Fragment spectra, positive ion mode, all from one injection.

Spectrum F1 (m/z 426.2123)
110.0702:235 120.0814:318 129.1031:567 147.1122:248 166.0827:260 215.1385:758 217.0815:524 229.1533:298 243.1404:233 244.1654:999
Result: Tentative composition C22H28N5O4+. A better scan would help confirm this. (p = 0.68). It comes off at 2.9 min.
Peak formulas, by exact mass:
- 110.0702 C5H8N3+
- 120.0814 C8H10N+
- 147.1122 C6H15N2O2+
- 166.0827 C4H12N3O4+
- 215.1385 C10H19N2O3+
- 229.1533 C11H21N2O3+
- 244.1654 C11H22N3O3+

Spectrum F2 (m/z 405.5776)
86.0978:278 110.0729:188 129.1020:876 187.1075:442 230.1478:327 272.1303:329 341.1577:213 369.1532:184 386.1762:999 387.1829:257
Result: Fragments with one fitting formula: 129.1020 C6H13N2O+. It comes off at 3.0 min.

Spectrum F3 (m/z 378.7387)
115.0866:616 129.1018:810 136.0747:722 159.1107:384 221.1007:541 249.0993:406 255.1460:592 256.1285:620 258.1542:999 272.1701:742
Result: Fragments with one fitting formula: 115.0866 C5H11N2O+. It comes off at 3.0 min.

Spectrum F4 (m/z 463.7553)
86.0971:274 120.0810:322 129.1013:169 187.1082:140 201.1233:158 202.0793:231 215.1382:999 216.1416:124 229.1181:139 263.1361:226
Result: Fragments with one fitting formula: 120.0810 C8H10N+. It comes off at 3.0 min.

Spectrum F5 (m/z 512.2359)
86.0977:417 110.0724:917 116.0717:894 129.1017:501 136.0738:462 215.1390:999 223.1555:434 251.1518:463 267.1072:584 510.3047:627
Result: No confident match or formula. It comes off at 3.0 min.

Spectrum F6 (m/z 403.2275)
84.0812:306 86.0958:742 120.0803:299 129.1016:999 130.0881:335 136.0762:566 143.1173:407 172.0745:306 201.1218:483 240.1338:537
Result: Fragments with one fitting formula: 136.0762 C8H10NO+, 120.0803 C8H10N+, 86.0958 C5H12N+, 84.0812 C5H10N+. It comes off at 3.0 min.

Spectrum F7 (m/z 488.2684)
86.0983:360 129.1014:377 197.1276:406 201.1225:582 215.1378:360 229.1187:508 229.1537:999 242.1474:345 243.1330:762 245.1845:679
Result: Tentative composition C21H38N5O8+. A better scan would help confirm this. (p = 0.68). It comes off at 3.0 min.
Peak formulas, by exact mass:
- 129.1014 C6H13N2O+
- 197.1276 C10H17N2O2+
- 201.1225 C9H17N2O3+
- 215.1378 C10H19N2O3+
- 229.1187 C10H17N2O4+
- 229.1537 C11H21N2O3+
- 243.1330 C11H19N2O4+
- 245.1845 C12H25N2O3+

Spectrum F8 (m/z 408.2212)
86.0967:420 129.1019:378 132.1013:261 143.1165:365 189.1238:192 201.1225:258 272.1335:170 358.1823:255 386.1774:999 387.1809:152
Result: Fragments with one fitting formula: 86.0967 C5H12N+. It comes off at 3.1 min.

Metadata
Species: Homo sapiens
Instrument: maXis
Preparation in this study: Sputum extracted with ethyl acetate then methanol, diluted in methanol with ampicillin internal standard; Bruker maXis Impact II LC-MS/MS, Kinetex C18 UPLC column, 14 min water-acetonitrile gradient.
Sample metadata: method: Bruker maXis Impact II, C18 reversed-phase LC-MS/MS; clinical group: cystic fibrosis; material: sputum; extract: ethyl acetate and methanol
Dataset: Longitudinal CF Sputum Samples
Repository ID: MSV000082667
